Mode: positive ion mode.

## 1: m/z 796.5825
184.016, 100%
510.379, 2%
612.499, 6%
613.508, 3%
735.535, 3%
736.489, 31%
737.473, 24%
C45H83NO8P+; most likely C45H82NO8P as [M+H]+. No structure assigned. Class: Glycerophospholipids. This scan alone may not settle the call. Confidence 0.76. Retention time: 19.6 min.
Annotated peaks: 612.499 = C39H66NO4+ loss of C6H17O4P; 184.016 = C7H7NO3P+

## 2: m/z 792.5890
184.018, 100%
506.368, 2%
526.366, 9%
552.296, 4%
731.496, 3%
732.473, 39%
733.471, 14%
Ion formula probably C46H83NO7P+. This scan alone may not settle the call. Retention time: 19.8 min.

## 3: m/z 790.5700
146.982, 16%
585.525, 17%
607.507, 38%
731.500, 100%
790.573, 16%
C44H82NNaO7P+; most likely C44H82NO7P as [M+Na]+. No structure assigned. Confidence 0.77. Retention time: 19.9 min.
Annotated peaks: 790.573 = C44H82NNaO7P+ (precursor); 731.500 = C41H73NaO7P+ loss of C3H9N; 585.525 = C39H69O3+; 146.982 = C2H5NaO4P+

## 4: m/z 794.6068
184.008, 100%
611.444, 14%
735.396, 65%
A weak lead: PC 38:3, C46H86NO8P, [M+H-H2O]+. This scan alone may not settle the call. Confidence 0.67. Retention time: 20.0 min.
Annotated peaks: 611.444 = C35H64O6P+ loss of C11H21NO

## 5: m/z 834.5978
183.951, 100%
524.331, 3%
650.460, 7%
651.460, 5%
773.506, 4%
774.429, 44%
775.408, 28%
Ion formula probably C48H85NO8P+. This scan alone may not settle the call. Much of the strong signal is not assigned to this ion. Retention time: 20.1 min.

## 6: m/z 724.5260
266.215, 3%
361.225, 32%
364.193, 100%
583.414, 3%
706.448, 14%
Ion formula probably C41H75NO7P+. This scan alone may not settle the call. Retention time: 20.1 min.

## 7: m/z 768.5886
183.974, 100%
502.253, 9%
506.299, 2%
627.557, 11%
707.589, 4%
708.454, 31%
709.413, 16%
Ion formula probably C44H83NO7P+. Much of the strong signal is not assigned to this ion. Retention time: 20.2 min.

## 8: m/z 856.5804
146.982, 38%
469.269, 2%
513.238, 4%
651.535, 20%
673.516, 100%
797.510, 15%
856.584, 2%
A weak lead: PC 40:6, C48H84NO8P, [M+Na]+. Confidence 0.61. Retention time: 20.2 min.
Annotated peaks: 856.584 = C48H84NNaO8P+ (precursor); 797.510 = C45H75NaO8P+ loss of C3H9N; 651.535 = C43H71O4+; 513.238 = C27H39NaO6P+; 146.982 = C2H5NaO4P+

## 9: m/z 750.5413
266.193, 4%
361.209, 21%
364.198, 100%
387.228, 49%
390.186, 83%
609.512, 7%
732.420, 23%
Ion formula C43H77NO7P+; adduct and structure open. This scan alone may not settle the call. Retention time: 20.2 min.

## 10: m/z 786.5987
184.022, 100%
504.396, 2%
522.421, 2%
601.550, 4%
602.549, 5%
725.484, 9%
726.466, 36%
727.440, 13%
Ion formula probably C44H85NO8P+. Retention time: 20.4 min.

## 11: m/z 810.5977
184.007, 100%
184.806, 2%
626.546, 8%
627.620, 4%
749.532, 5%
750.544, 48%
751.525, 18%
Ion formula probably C46H85NO8P+. This scan alone may not settle the call. Confidence 0.55. Retention time: 20.4 min.
Annotated peaks: 751.525 = C43H76O8P+ loss of C3H9N; 750.544 = C43H77NO7P+ loss of C3H8O

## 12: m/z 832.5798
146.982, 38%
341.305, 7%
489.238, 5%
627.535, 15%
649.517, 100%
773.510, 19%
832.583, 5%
A weak lead: PC 38:4, C46H84NO8P, [M+Na]+. Confidence 0.50. Retention time: 20.6 min.
Annotated peaks: 832.583 = C46H84NNaO8P+ (precursor); 773.510 = C43H75NaO8P+ loss of C3H9N; 627.535 = C41H71O4+; 489.238 = C25H39NaO6P+; 341.305 = C21H41O3+; 146.982 = C2H5NaO4P+

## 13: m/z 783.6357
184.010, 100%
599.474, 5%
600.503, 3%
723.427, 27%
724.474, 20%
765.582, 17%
Ion formula probably C45H88N2O6P+. This scan alone may not settle the call. Much of the strong signal is not assigned to this ion. Retention time: 20.6 min.

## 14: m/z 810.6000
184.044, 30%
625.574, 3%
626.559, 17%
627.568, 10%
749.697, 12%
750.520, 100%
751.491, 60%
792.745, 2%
Ion formula probably C46H85NO8P+. This scan alone may not settle the call. Retention time: 20.9 min.

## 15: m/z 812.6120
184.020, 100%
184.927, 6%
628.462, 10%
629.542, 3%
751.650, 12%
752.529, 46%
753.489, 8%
Ion formula probably C44H88NNaO8P+. This scan alone may not settle the call. Retention time: 20.9 min.

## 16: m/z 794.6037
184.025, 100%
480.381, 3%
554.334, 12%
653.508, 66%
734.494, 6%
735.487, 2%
Ion formula probably C46H85NO7P+. This scan alone may not settle the call. Retention time: 21.0 min.

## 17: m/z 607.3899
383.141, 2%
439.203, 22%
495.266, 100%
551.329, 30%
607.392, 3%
C38H56O4P+; most likely C38H55O4P as [M+H]+. No structure assigned. Class: Organic phosphoric acids and derivatives. Confidence 0.88. Retention time: 21.1 min.
Annotated peaks: 607.392 = C38H56O4P+ (precursor); 551.329 = C34H48O4P+ loss of C4H8; 495.266 = C30H40O4P+ loss of C8H16; 439.203 = C26H32O4P+ loss of C12H24
Possible structures for C38H55O4P [M+H]+ (probability): CC(C)(C)c1ccc(OP(=O)(Oc2ccc(C(C)(C)C)cc2C(C)(C)C)Oc2ccc(C(C)(C)C)cc2C(C)(C)C)cc1 (in silico), p=0.16; (2-tert-butylphenyl) bis(2,4-ditert-butylphenyl) phosphate, CC(C)(C)c1ccc(OP(=O)(Oc2ccccc2C(C)(C)C)Oc2ccc(C(C)(C)C)cc2C(C)(C)C)c(C(C)(C)C)c1, p=0.04; other, p=0.80

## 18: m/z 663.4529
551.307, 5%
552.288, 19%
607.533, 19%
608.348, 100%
Ion formula C42H64O4P+; adduct and structure open. This scan alone may not settle the call. Much of the strong signal is not assigned to this ion. Retention time: 21.2 min.

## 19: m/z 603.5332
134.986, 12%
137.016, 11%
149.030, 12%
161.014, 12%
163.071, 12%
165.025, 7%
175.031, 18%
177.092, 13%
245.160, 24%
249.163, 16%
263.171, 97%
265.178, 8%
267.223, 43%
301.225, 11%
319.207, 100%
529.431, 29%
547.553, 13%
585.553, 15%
Ion formula probably C39H71O4+. Much of the strong signal is not assigned to this ion. Retention time: 21.2 min.

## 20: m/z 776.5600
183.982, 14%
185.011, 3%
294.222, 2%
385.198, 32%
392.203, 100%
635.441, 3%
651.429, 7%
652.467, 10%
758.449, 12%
Ion formula C45H79NO7P+; adduct and structure open. This scan alone may not settle the call. Retention time: 21.4 min.

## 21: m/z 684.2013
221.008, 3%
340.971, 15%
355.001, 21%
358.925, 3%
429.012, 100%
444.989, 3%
Likely siloxane background ion. This scan alone may not settle the call. Confidence 0.93. Retention time: 21.5 min.

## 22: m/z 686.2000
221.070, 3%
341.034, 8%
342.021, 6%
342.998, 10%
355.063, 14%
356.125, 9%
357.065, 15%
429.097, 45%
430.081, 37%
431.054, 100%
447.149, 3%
Likely siloxane background ion. This scan alone may not settle the call. Confidence 0.93. Retention time: 21.5 min.

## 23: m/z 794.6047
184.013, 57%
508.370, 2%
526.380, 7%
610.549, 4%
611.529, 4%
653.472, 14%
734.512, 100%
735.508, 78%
Ion formula probably C46H85NO7P+. This scan alone may not settle the call. Much of the strong signal is not assigned to this ion. Retention time: 21.5 min.

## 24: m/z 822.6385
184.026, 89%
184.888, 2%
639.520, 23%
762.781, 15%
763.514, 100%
Ion formula probably C48H89NO7P+. This scan alone may not settle the call. Much of the strong signal is not assigned to this ion. Retention time: 21.6 min.

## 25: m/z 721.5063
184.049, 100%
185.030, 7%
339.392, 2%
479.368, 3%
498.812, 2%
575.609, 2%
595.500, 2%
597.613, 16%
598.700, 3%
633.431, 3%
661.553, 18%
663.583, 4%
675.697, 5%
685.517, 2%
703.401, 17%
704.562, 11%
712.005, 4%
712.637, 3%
Ion formula probably C38H73O12+. This scan alone may not settle the call. Much of the strong signal is not assigned to this ion. Retention time: 21.7 min.

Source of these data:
Organism or sample type: Homo sapiens
MS platform: LTQ Velos ETD
This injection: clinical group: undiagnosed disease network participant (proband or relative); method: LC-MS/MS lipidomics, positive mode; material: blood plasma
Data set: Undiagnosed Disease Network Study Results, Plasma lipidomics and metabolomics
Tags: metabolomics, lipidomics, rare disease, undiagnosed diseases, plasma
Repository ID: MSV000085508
